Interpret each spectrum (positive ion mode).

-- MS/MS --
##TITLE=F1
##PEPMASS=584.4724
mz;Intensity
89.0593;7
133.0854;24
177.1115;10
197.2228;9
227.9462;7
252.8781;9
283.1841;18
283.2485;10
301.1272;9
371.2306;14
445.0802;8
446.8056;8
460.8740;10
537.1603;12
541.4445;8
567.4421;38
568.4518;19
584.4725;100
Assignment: Best ion formula, uncertain: C30H66NO9+. RT = 7.5 min

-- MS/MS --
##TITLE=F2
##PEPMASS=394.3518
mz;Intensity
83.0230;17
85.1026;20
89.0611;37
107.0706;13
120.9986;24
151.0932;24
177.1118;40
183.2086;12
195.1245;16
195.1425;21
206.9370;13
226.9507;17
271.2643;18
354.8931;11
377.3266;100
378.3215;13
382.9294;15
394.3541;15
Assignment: Ion formula C21H48NO5+; adduct and structure open. A better scan would help confirm this. RT = 7.3 min

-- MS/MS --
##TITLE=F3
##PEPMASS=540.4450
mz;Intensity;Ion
89.0599;8;
99.1165;9;C7H15+
118.0947;8;
131.0684;7;
133.0857;10;
136.0838;7;
177.1105;15;
195.1309;7;
239.1463;7;
327.2013;13;C14H31O8+
337.1043;7;
343.1573;7;
393.3114;11;
403.8844;10;
512.7478;7;
523.4182;60;C28H59O8+ loss of NH3
524.4189;21;
540.4454;100;C28H62NO8+ (precursor)
Assignment: Best ion formula, uncertain: C28H62NO8+. RT = 7.6 min

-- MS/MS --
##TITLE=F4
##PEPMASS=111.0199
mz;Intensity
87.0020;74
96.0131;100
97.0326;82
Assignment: Best ion formula, uncertain: C2H8O3P+. A better scan would help confirm this. Some main peaks are unassigned, so the spectrum may be mixed. RT = 7.6 min

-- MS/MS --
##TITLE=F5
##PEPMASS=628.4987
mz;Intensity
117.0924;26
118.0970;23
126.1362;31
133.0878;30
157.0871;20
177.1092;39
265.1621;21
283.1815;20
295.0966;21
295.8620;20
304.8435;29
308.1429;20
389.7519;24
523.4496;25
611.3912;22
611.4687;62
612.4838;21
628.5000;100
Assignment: Best ion formula, uncertain: C32H70NO10+. RT = 7.5 min

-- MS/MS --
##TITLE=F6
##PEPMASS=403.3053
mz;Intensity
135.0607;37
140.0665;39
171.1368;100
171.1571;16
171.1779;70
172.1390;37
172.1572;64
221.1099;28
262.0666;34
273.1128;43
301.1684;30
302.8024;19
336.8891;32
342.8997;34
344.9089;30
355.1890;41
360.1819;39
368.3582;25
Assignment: Best ion formula, uncertain: C22H43O6+. A better scan would help confirm this. Some main peaks are unassigned, so the spectrum may be mixed. RT = 7.7 min

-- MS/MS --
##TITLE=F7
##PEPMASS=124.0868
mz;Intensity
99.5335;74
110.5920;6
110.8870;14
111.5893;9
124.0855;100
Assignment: Best ion formula, uncertain: C6H10N3+. A better scan would help confirm this. RT = 7.4 min

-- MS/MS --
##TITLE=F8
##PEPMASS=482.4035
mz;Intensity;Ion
89.0604;14;
90.9769;10;
99.1155;11;C7H15+
132.9873;13;
133.0865;35;
177.1107;26;
232.0797;10;
248.9020;16;
271.2646;11;
281.8450;10;
283.1753;34;C12H27O7+
315.2887;12;
377.9123;12;
412.1123;12;
465.3781;100;C25H53O7+ loss of NH3
465.4408;17;
466.3835;23;
482.4060;47;C25H56NO7+ (precursor)
Assignment: C25H56NO7+; most likely C25H52O7 as [M+NH4]+. No structure assigned. A better scan would help confirm this. RT = 7.2 min.
Possible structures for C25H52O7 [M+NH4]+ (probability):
  CCCCCCCCCCCCCOCCOCCOCCOCCOCCOCCO 0.27
  CC(C)CCCCCCCCCCOCCOCCOCCOCCOCCOCCO 0.12
  none of these 0.61

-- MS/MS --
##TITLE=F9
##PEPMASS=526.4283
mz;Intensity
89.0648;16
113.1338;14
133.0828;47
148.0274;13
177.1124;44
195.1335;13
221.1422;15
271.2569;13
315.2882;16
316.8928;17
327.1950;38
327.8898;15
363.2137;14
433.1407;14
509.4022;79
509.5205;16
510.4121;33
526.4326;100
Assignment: Best ion formula, uncertain: C27H60NO8+. A better scan would help confirm this. Some main peaks are unassigned, so the spectrum may be mixed. RT = 7.2 min

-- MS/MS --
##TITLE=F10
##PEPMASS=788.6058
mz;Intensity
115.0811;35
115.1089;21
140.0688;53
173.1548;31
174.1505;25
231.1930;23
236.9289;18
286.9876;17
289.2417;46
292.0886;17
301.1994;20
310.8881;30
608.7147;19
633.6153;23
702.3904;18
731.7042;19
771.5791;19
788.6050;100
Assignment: Losses from the precursor: NH3 to 771.5791. By mass alone: 173.1548 C10H21O2+. RT = 7.6 min

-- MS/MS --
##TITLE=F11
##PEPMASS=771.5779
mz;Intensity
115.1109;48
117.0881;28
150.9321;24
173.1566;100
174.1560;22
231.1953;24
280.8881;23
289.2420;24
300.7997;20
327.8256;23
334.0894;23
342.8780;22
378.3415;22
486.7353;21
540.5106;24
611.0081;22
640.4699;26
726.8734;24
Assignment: Ion formula C40H83O13+; adduct and structure open. A better scan would help confirm this. Some main peaks are unassigned, so the spectrum may be mixed. RT = 7.6 min

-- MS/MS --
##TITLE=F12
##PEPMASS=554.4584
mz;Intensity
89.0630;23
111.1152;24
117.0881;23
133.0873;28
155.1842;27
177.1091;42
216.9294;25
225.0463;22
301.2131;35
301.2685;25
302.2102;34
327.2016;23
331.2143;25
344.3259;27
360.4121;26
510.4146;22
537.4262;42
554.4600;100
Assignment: Best ion formula, uncertain: C29H64NO8+. A better scan would help confirm this. Some main peaks are unassigned, so the spectrum may be mixed. RT = 7.9 min

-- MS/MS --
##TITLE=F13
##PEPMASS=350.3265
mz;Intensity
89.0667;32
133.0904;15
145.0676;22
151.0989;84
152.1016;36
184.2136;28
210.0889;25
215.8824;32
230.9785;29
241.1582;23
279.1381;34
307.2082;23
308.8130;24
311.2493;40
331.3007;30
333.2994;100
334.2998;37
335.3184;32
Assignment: Likely 2-[2-(2-tridecoxyethoxy)ethoxy]ethanol, CCCCCCCCCCCCCOCCOCCOCCO or a close isomer (C19H40O4, [M+NH4]+). Some main peaks are unassigned, so the spectrum may be mixed. RT = 7.3 min

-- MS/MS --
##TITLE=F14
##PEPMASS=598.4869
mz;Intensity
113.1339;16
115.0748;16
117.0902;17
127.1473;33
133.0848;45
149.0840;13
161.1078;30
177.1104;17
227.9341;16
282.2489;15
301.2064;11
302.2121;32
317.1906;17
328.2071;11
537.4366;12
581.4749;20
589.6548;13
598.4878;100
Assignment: Best ion formula, uncertain: C31H68NO9+. A better scan would help confirm this. RT = 7.9 min

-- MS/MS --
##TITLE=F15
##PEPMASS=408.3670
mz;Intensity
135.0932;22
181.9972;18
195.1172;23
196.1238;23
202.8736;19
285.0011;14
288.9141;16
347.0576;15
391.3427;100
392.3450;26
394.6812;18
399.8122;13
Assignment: Best ion formula, uncertain: C22H50NO5+. A better scan would help confirm this. Some main peaks are unassigned, so the spectrum may be mixed. RT = 7.6 min

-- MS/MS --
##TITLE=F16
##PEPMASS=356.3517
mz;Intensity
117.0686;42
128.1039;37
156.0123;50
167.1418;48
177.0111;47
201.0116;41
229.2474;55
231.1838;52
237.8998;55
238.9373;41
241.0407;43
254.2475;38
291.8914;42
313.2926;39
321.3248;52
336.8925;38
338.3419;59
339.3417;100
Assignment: Best ion formula, uncertain: C22H46NO2+. Some main peaks are unassigned, so the spectrum may be mixed. RT = 7.3 min

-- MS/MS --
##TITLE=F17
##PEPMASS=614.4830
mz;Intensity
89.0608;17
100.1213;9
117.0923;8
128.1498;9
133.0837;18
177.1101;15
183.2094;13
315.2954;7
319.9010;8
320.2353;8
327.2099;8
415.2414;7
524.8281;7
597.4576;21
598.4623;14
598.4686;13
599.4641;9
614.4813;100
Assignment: Best ion formula, uncertain: C31H68NO10+. RT = 7.2 min

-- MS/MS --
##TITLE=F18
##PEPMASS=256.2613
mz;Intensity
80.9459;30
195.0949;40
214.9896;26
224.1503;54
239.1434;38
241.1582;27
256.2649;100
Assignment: Best ion formula, uncertain: C16H34NO+. A better scan would help confirm this. Some main peaks are unassigned, so the spectrum may be mixed. RT = 7.3 min

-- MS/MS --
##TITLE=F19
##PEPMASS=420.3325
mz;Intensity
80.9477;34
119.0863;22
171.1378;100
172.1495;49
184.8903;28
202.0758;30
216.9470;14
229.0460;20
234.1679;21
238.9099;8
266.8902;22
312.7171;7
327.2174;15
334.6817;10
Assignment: Best ion formula, uncertain: C22H46NO6+. A better scan would help confirm this. Some main peaks are unassigned, so the spectrum may be mixed. RT = 7.7 min

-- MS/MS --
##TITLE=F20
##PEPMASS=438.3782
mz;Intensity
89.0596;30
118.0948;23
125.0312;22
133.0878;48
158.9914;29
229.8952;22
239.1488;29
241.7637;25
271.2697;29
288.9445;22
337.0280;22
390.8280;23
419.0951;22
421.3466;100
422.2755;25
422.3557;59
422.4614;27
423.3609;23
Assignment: Ion formula C23H52NO6+; adduct and structure open. A better scan would help confirm this. Some main peaks are unassigned, so the spectrum may be mixed. RT = 7.2 min

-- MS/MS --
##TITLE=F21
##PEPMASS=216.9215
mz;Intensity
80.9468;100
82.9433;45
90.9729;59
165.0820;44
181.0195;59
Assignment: Best ion formula, uncertain: C5H4Cl3O3+. Some main peaks are unassigned, so the spectrum may be mixed. RT = 7.7 min

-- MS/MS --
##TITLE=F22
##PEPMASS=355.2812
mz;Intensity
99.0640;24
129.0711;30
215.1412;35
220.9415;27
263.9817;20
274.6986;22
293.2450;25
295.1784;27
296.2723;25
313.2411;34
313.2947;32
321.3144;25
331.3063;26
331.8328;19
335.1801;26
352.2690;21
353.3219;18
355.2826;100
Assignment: Best ion formula, uncertain: C21H39O4+. A better scan would help confirm this. Some main peaks are unassigned, so the spectrum may be mixed. RT = 7.3 min

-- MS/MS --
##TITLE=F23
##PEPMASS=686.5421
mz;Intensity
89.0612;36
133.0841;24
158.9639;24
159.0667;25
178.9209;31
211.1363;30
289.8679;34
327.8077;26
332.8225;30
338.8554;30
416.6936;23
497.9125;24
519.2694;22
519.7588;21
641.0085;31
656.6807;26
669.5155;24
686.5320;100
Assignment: Best ion formula, uncertain: C35H76NO11+. A better scan would help confirm this. Some main peaks are unassigned, so the spectrum may be mixed. RT = 7.8 min

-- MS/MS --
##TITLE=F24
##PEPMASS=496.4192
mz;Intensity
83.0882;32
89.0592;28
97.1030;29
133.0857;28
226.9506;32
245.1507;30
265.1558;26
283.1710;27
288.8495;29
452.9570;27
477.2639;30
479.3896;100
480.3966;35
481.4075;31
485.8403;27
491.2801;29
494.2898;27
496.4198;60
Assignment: Best ion formula, uncertain: C26H58NO7+. A better scan would help confirm this. Some main peaks are unassigned, so the spectrum may be mixed. RT = 7.6 min

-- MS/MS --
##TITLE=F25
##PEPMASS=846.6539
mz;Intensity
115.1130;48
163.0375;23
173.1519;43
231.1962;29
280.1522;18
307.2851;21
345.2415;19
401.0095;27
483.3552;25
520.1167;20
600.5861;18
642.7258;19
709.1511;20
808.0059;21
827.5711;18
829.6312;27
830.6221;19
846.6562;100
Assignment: Losses from the precursor: NH3 to 829.6312. By mass alone: 115.1130 C7H15O+. RT = 7.8 min

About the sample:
MS platform: maXis
Run type: blank
Method: C18 positive ESI, maXis Q-TOF
Title: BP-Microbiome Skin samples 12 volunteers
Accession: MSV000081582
